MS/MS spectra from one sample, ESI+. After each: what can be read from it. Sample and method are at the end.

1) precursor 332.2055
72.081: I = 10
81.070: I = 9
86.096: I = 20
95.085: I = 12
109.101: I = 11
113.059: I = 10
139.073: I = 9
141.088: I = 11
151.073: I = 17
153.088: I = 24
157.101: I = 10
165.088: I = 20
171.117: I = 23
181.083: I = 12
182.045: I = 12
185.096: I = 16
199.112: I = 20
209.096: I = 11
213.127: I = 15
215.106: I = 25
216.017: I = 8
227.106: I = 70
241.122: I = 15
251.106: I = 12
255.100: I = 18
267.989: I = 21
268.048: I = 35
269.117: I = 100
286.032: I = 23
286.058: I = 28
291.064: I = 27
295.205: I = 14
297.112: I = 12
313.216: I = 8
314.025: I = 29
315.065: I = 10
Probably not a sample metabolite as such: calcium adduct ion, CaC11H33N4O3Na+. It comes off at 154 s.

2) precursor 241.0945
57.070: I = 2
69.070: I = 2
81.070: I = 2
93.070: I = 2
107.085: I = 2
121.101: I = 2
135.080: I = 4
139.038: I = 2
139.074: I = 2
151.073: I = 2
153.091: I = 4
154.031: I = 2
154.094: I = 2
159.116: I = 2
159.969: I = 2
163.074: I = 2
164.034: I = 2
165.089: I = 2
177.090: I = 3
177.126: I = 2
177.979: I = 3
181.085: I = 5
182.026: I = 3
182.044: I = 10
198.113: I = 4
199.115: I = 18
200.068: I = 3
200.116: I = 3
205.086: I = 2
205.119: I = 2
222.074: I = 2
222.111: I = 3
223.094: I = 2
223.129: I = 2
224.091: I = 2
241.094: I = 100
Ion formula C12H14N2NaO2+; adduct and structure open. Another ion of the same compound would help confirm this. It comes off at 155 s.

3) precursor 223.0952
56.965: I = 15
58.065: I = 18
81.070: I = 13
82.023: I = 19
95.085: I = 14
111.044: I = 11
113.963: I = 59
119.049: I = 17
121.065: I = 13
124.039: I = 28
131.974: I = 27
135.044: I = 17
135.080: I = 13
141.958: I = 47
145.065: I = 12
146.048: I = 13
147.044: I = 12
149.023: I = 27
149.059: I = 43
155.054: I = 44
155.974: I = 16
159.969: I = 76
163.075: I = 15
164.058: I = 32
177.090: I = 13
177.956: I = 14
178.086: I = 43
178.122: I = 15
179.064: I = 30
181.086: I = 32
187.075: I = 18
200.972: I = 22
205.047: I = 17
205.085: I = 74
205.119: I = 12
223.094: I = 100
Neutral losses: H2O to 205.085, 2 H2O to 187.075, C2H2O to 181.086, C2H4O2 to 163.075. Low-mass fragments fit 135.080 C9H11O+, 121.065 C8H9O+, 111.044 C6H7O2+, 95.085 C7H11+, 81.070 C6H9+, 58.065 C3H8N+. It comes off at 155 s.

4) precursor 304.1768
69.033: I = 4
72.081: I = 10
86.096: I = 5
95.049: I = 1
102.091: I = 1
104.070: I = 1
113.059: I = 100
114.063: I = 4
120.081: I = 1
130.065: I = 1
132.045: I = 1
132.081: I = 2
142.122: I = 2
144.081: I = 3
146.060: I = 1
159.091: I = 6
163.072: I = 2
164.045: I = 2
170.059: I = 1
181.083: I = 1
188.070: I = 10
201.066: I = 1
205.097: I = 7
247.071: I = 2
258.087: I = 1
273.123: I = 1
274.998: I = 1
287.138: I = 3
Low-mass fragments fit 159.091 C10H11N2+, 113.059 C6H9O2+, 86.096 C5H12N+, 72.081 C4H10N+. It comes off at 157 s.

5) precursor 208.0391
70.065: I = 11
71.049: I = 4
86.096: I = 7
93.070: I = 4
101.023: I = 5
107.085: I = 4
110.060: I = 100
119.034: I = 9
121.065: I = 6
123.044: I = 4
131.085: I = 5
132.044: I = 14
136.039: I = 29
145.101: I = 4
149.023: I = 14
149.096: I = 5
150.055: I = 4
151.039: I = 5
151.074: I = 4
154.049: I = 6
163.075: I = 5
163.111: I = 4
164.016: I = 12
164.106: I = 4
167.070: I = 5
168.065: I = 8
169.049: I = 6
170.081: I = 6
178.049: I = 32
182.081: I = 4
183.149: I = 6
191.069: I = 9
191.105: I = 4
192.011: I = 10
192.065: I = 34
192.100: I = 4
Probably not a sample metabolite as such: calcium adduct ion, CaC7H10N3O2+. A better scan would help confirm this. It comes off at 158 s.

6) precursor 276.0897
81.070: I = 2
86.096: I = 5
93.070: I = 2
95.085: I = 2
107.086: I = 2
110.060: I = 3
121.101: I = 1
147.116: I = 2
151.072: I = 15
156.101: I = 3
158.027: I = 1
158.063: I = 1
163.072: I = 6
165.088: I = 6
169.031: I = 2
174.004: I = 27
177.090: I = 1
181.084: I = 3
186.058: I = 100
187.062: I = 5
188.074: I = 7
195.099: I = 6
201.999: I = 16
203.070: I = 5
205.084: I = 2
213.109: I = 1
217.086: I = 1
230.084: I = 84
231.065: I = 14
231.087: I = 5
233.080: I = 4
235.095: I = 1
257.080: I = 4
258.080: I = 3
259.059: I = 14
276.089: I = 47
Probably not a sample metabolite as such: calcium adduct ion, CaC13H18NO3+. It comes off at 159 s.

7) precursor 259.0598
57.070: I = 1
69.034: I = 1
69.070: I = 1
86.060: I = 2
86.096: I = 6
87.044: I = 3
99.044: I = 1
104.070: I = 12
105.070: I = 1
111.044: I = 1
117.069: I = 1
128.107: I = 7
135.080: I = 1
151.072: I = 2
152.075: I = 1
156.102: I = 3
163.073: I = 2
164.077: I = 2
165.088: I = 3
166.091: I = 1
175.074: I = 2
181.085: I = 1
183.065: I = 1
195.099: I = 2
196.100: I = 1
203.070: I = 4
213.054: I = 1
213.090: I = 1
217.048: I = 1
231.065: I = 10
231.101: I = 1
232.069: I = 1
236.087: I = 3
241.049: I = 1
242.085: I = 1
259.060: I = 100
Neutral losses: CO to 231.065. Low-mass fragments fit 117.069 C9H9+, 105.070 C8H9+, 104.070 C4H10NO2+, 87.044 C4H7O2+, 86.060 C4H8NO+, 69.034 C4H5O+, 57.070 C4H9+. It comes off at 160 s.

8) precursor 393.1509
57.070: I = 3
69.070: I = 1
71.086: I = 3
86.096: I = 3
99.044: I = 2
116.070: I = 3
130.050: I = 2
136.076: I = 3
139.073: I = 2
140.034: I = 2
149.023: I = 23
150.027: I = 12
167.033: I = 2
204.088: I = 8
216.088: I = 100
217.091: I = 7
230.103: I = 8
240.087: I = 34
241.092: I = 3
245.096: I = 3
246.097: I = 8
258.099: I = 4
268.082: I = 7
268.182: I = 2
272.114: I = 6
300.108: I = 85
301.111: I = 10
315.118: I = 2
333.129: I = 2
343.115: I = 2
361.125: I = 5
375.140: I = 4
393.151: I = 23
[M+H]+ of C16H20N6O6; best candidate, uncertain: COC(=O)NC(C(=O)OC)C(O)Cc1c(C)nc2n(C)c3nc[nH]c3c(=O)n12. Class: Carboxylic acids and derivatives. It comes off at 160 s.
Peak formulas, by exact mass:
393.151: precursor
375.140: C16H19N6O5+ loss of H2O
361.125: C15H17N6O5+ loss of CH4O
300.108: C14H14N5O3+ loss of C2H7NO3
272.114: C13H14N5O2+ loss of C3H7NO4
258.099: C12H12N5O2+ loss of C4H9NO4
240.087: C12H10N5O+ loss of C4H11NO5
230.103: C11H12N5O+ loss of C5H9NO5
216.088: C10H10N5O+ loss of C6H11NO5
204.088: C9H10N5O+ loss of C7H11NO5
149.023: C8H5O3+
Structure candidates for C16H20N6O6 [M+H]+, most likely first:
COC(=O)NC(C(=O)OC)C(O)Cc1c(C)nc2n(C)c3nc[nH]c3c(=O)n12: 0.66
COC(=O)NC(CC(O)c1c(C)nc2n(C)c3nc[nH]c3c(=O)n12)C(=O)OC (in silico): 0.03
other: 0.31

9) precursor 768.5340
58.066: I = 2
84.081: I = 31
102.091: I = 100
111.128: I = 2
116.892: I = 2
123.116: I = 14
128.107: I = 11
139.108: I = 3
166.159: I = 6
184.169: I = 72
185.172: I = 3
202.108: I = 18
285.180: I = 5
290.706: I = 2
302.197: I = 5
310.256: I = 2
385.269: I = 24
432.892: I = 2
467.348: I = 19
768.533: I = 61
Low-mass fragments fit 166.159 C11H20N+, 128.107 C7H14NO+, 123.116 C9H15+, 102.091 C5H12NO+, 84.081 C5H10N+. It comes off at 160 s.

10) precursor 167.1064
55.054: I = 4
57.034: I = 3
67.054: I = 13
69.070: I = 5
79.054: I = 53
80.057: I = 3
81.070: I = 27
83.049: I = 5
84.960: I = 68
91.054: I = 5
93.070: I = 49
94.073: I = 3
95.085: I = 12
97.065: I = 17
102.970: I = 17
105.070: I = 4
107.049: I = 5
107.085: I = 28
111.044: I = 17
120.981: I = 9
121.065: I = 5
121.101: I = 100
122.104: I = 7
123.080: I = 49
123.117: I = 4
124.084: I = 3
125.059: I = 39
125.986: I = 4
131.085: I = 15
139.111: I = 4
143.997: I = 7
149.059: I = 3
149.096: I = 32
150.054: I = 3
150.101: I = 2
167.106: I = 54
C10H15O2+; most likely C10H14O2 as [M+H]+. No structure assigned. It comes off at 161 s.
Peak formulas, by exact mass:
167.106: precursor
149.096: C10H13O+ loss of H2O
131.085: C10H11+ loss of 2 H2O
125.059: C7H9O2+ loss of C3H6
123.117: C9H15+ loss of CO2
123.080: C8H11O+ loss of C2H4O
121.101: C9H13+ loss of CH2O2
121.065: C8H9O+ loss of C2H6O
111.044: C6H7O2+ loss of C4H8
107.085: C8H11+ loss of C2H4O2
107.049: C7H7O+ loss of C3H8O
105.070: C8H9+ loss of C2H6O2
97.065: C6H9O+ loss of C4H6O
95.085: C7H11+ loss of C3H4O2
93.070: C7H9+ loss of C3H6O2
91.054: C7H7+ loss of C3H8O2
83.049: C5H7O+ loss of C5H8O
81.070: C6H9+ loss of C4H6O2
79.054: C6H7+ loss of C4H8O2
69.070: C5H9+ loss of C5H6O2
67.054: C5H7+ loss of C5H8O2
55.054: C4H7+ loss of C6H8O2
Structure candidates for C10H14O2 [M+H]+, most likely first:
Perillic acid, C=C(C)C1CC=C(C(=O)O)CC1: 0.10
myrtenic acid, CC1(C)C2CC=C(C(=O)O)C1C2: 0.06
other: 0.84

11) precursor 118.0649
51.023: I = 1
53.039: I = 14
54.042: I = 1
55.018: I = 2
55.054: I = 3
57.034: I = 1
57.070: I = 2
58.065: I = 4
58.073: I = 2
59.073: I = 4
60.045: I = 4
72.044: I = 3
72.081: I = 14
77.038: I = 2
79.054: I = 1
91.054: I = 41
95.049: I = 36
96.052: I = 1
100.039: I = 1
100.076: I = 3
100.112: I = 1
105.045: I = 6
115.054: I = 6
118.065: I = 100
Best ion formula, uncertain: C8H8N+. A better scan would help confirm this. It comes off at 161 s.

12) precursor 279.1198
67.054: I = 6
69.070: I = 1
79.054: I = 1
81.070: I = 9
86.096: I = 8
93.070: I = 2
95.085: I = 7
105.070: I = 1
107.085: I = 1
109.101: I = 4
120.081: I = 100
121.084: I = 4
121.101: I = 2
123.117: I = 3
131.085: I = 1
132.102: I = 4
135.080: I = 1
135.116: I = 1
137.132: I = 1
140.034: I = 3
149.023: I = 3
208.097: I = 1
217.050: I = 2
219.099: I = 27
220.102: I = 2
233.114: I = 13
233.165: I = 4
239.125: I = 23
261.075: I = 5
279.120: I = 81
Neutral losses: CH2O2 to 233.114, C2H4O2 to 219.099. Low-mass fragments fit 120.081 C8H10N+, 95.085 C7H11+, 86.096 C5H12N+, 81.070 C6H9+, 67.054 C5H7+. It comes off at 163 s.

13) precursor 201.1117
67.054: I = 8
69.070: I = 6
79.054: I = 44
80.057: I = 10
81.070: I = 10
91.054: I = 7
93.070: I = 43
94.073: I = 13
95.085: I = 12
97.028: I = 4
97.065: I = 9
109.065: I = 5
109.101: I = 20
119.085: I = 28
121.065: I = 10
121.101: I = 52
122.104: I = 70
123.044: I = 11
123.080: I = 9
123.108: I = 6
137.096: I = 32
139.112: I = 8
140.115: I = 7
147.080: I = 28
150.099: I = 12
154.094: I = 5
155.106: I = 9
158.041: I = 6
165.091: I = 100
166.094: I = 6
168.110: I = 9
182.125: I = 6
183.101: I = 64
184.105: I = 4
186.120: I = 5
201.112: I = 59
C10H17O4+; most likely C10H16O4 as [M+H]+. No structure assigned. It comes off at 164 s.
Peak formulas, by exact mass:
201.112: precursor
183.101: C10H15O3+ loss of H2O
165.091: C10H13O2+ loss of 2 H2O
155.106: C9H15O2+ loss of CH2O2
147.080: C10H11O+ loss of 3 H2O
139.112: C9H15O+ loss of CH2O3
137.096: C9H13O+ loss of CH2O2 + H2O
123.080: C8H11O+ loss of C2H6O3
123.044: C7H7O2+ loss of C3H10O2
121.101: C9H13+ loss of CH4O4
121.065: C8H9O+ loss of C2H8O3
119.085: C9H11+ loss of CH6O4
109.101: C8H13+ loss of C2H4O4
109.065: C7H9O+ loss of C3H8O3
97.065: C6H9O+ loss of C4H8O3
97.028: C5H5O2+ loss of C5H12O2
95.085: C7H11+ loss of C3H6O4
93.070: C7H9+ loss of C3H8O4
91.054: C7H7+ loss of C3H10O4
81.070: C6H9+ loss of C4H8O4
79.054: C6H7+ loss of C4H10O4
69.070: C5H9+ loss of C5H8O4
67.054: C5H7+ loss of C5H10O4

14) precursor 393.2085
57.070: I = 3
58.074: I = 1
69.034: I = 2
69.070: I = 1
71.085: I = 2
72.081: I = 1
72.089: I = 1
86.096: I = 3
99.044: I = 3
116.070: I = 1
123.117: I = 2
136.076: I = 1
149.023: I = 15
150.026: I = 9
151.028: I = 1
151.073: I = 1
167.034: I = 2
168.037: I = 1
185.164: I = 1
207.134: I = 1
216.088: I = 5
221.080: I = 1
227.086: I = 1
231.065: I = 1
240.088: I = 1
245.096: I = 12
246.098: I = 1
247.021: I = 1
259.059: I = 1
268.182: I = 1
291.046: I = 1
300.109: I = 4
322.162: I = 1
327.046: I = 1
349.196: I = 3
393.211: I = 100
Low-mass fragments fit 136.076 C8H10NO+, 123.117 C9H15+, 99.044 C5H7O2+, 86.096 C5H12N+, 72.081 C4H10N+, 71.085 C5H11+, 69.034 C4H5O+, 57.070 C4H9+. It comes off at 164 s.

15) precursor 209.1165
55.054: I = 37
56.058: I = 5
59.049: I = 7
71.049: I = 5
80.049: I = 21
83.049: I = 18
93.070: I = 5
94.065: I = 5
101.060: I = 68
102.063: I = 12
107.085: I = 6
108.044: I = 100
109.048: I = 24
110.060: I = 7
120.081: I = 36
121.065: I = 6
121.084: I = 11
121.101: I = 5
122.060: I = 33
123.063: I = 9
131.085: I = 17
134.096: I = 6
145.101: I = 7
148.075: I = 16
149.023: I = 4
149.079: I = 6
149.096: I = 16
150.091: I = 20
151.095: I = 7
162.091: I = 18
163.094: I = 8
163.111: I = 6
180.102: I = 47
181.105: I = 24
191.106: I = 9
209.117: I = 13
Neutral losses: C2H4O2 to 149.096. Low-mass fragments fit 163.111 C11H15O+, 150.091 C9H12NO+, 149.096 C10H13O+, 145.101 C11H13+, 134.096 C9H12N+, 131.085 C10H11+, 121.101 C9H13+, 121.065 C8H9O+, 107.085 C8H11+, 101.060 C5H9O2+, 83.049 C5H7O+, 71.049 C4H7O+, 59.049 C3H7O+, 55.054 C4H7+. It comes off at 165 s.

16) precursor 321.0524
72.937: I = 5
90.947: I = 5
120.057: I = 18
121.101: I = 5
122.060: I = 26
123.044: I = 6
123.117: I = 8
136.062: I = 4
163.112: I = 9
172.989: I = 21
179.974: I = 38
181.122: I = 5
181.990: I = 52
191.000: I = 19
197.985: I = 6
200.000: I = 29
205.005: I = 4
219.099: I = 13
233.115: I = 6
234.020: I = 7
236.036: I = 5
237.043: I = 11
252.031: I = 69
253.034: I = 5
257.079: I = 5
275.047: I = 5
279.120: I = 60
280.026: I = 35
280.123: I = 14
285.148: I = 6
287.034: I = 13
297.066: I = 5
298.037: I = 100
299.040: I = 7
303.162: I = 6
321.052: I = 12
Probably not a sample metabolite as such: iron adduct ion, FeC13H17N2O4+. It comes off at 165 s.

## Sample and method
Sample origin: Alternaria
Mass spectrometer: Q Exactive
Preparation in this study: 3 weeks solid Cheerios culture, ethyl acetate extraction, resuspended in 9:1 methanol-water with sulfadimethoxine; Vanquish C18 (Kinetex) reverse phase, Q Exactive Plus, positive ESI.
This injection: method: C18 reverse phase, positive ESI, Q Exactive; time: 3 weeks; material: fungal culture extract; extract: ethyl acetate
Dataset: Chemical and Genetic Fungal Diversity
Tags: LCMS, ALTERNARIA
Accession: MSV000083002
